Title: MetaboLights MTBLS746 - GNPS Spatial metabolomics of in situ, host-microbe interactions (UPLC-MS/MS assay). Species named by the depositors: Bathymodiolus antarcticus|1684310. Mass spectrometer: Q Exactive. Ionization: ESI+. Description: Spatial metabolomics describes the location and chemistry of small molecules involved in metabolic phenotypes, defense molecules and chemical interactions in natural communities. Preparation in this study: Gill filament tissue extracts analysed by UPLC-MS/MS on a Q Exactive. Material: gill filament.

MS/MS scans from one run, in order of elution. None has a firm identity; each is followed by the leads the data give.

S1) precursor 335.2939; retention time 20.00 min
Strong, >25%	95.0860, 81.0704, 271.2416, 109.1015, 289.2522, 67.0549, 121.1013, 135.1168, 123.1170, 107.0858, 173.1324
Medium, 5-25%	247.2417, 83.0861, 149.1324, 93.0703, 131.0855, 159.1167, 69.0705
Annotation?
C22H39O2+; most likely C22H38O2 as [M+H]+. No structure assigned.
Peak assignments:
- m/z 67.0549 C5H7+
- m/z 69.0705 C5H9+
- m/z 81.0704 C6H9+
- m/z 83.0861 C6H11+
- m/z 93.0703 C7H9+
- m/z 95.0860 C7H11+
- m/z 107.0858 C8H11+
- m/z 109.1015 C8H13+
- m/z 123.1170 C9H15+
- m/z 131.0855 C10H11+
- m/z 135.1168 C10H15+
- m/z 149.1324 C11H17+
- m/z 159.1167 C12H15+
- m/z 173.1324 C13H17+
- m/z 247.2417 C18H31+ (C4H8O2 lost)

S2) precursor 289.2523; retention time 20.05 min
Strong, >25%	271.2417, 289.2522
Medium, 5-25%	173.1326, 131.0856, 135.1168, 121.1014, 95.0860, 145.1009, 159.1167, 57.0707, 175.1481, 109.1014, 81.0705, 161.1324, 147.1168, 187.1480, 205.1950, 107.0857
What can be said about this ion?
The ion is C20H33O+. Class: Fatty Acyls.
Peak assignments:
- m/z 57.0707 C4H9+
- m/z 81.0705 C6H9+
- m/z 95.0860 C7H11+
- m/z 107.0857 C8H11+
- m/z 109.1014 C8H13+
- m/z 131.0856 C10H11+
- m/z 135.1168 C10H15+
- m/z 145.1009 C11H13+
- m/z 147.1168 C11H15+
- m/z 159.1167 C12H15+
- m/z 161.1324 C12H17+
- m/z 173.1326 C13H17+
- m/z 175.1481 C13H19+
- m/z 187.1480 C14H19+
- m/z 205.1950 C15H25+ (C5H8O lost)
- m/z 289.2522 C20H33O+ (precursor)

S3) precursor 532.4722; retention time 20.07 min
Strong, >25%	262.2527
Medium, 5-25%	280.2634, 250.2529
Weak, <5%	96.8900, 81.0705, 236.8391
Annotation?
C34H62NO3+; most likely C34H61NO3 as [M+H]+. No structure assigned.
Peak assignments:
- m/z 250.2529 C17H32N+
- m/z 262.2527 C18H32N+
- m/z 280.2634 C18H34NO+

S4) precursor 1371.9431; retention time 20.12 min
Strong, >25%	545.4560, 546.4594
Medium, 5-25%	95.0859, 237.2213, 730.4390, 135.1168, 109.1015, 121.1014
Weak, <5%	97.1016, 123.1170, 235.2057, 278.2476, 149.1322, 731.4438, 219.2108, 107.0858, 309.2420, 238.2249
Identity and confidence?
The ion is C74H137N2O16P2+. Another ion of the same compound would help confirm this. Much of the strong signal is not assigned to this ion.

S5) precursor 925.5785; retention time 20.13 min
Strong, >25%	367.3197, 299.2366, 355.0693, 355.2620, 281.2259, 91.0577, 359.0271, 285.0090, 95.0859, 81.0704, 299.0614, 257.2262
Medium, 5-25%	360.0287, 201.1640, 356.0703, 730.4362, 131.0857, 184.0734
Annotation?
Fragments with one fitting formula: 131.0857 C10H11+, 95.0859 C7H11+, 81.0704 C6H9+.

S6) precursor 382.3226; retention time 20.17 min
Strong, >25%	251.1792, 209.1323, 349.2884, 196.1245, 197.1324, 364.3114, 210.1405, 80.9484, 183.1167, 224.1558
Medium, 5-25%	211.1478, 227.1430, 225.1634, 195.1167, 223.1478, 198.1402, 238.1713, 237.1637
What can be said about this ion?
No annotation.

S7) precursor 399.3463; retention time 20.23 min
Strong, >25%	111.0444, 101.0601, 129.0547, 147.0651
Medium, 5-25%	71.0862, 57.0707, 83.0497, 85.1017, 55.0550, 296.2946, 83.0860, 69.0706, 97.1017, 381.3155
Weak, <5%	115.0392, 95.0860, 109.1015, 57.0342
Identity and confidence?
C24H47O4+; most likely C24H46O4 as [M+H]+. No structure assigned. Class: Fatty Acyls.
Structure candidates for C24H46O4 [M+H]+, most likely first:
- bis(7-methyloctyl) hexanedioate, CC(C)CCCCCCOC(=O)CCCCC(=O)OCCCCCCC(C)C, p=16%
- dinonyl hexanedioate, CCCCCCCCCOC(=O)CCCCC(=O)OCCCCCCCCC, p=3%
- none of these, p=81%
Peak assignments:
- m/z 55.0550 C4H7+
- m/z 57.0707 C4H9+
- m/z 69.0706 C5H9+
- m/z 71.0862 C5H11+
- m/z 83.0497 C5H7O+
- m/z 83.0860 C6H11+
- m/z 85.1017 C6H13+
- m/z 97.1017 C7H13+
- m/z 101.0601 C5H9O2+
- m/z 111.0444 C6H7O2+
- m/z 115.0392 C5H7O3+
- m/z 129.0547 C6H9O3+
- m/z 147.0651 C6H11O4+

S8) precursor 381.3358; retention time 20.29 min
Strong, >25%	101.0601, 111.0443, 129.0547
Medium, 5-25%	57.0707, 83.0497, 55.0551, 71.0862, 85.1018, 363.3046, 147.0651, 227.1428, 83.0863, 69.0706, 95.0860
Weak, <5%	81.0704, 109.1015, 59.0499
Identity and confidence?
Tentative composition C24H45O3+.
Peak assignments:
- m/z 55.0551 C4H7+
- m/z 57.0707 C4H9+
- m/z 69.0706 C5H9+
- m/z 71.0862 C5H11+
- m/z 81.0704 C6H9+
- m/z 83.0497 C5H7O+
- m/z 83.0863 C6H11+
- m/z 85.1018 C6H13+
- m/z 95.0860 C7H11+
- m/z 101.0601 C5H9O2+
- m/z 109.1015 C8H13+
- m/z 111.0443 C6H7O2+
- m/z 129.0547 C6H9O3+
